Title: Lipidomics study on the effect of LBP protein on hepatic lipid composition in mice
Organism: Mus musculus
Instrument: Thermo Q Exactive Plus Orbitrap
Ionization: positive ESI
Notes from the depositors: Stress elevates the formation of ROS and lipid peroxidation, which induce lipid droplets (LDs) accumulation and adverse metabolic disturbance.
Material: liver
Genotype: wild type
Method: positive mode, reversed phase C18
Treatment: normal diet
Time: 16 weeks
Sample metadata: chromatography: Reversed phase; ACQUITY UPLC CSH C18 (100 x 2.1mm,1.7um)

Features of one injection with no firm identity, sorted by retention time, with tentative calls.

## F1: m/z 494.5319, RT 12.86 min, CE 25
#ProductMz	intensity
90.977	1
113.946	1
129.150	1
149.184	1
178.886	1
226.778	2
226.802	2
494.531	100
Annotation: Likely inorganic or metal-containing ion.

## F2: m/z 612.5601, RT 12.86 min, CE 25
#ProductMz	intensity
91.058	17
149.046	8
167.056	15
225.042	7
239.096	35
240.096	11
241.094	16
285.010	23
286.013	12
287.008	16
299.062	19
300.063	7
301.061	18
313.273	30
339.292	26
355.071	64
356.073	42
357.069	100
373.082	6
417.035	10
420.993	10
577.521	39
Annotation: Ion formula C37H74NO5+; adduct and structure open. Much of the strong signal is not assigned to this ion. The spectrum may be mixed.

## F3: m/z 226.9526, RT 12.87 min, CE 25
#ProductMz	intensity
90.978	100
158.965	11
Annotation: Reads as salt cluster ion (C3HO4F3Na3+).

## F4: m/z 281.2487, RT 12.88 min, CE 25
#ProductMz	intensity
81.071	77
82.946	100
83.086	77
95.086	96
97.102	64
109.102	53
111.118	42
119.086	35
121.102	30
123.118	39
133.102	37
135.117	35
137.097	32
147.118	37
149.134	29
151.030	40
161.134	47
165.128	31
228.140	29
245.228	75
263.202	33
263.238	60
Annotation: Ion formula C18H33O2+; adduct and structure open.
Annotated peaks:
- 81.071 C6H9+
- 83.086 C6H11+
- 95.086 C7H11+
- 97.102 C7H13+
- 109.102 C8H13+
- 111.118 C8H15+
- 119.086 C9H11+
- 121.102 C9H13+
- 123.118 C9H15+
- 133.102 C10H13+
- 135.117 C10H15+
- 137.097 C9H13O+
- 147.118 C11H15+
- 149.134 C11H17+
- 165.128 C11H17O+
- 245.228 C18H29+ (loss of 2 H2O)

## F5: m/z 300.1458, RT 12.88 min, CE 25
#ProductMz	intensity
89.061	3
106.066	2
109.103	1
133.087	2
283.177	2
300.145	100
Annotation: Ion formula probably C14H22NO6+. This spectrum alone may not be enough to confirm it.
Annotated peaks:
- 89.061 C4H9O2+
- 106.066 C7H8N+
- 109.103 C8H13+
- 133.087 C6H13O3+
- 300.145 C14H22NO6+ (precursor)

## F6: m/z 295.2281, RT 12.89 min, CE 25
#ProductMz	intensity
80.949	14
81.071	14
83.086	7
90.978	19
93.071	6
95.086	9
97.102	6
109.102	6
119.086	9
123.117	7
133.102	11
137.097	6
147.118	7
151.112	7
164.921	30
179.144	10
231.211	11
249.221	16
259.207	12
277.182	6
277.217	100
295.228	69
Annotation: Ion formula C18H31O3+; adduct and structure open.

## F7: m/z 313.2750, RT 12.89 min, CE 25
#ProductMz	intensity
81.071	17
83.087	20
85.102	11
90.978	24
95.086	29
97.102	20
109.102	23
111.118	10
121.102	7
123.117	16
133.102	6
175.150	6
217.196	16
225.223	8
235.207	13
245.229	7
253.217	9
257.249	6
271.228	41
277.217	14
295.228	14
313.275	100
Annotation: Ion formula C19H37O3+; adduct and structure open. May be an in-source fragment.
Annotated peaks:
- 81.071 C6H9+
- 83.087 C6H11+
- 85.102 C6H13+
- 95.086 C7H11+
- 97.102 C7H13+
- 109.102 C8H13+
- 111.118 C8H15+
- 121.102 C9H13+
- 123.117 C9H15+
- 133.102 C10H13+
- 217.196 C16H25+ (loss of C3H12O3)
- 225.223 C15H29O+ (loss of C4H8O2)
- 235.207 C16H27O+ (loss of C3H10O2)
- 245.229 C18H29+ (loss of CH8O3)
- 257.249 C16H33O2+ (loss of C3H4O)
- 313.275 C19H37O3+ (precursor)

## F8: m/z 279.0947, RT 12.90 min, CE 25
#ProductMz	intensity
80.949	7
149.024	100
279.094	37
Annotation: Ion formula C18H16OP+; adduct and structure open. Much of the strong signal is not assigned to this ion. The spectrum may be mixed.
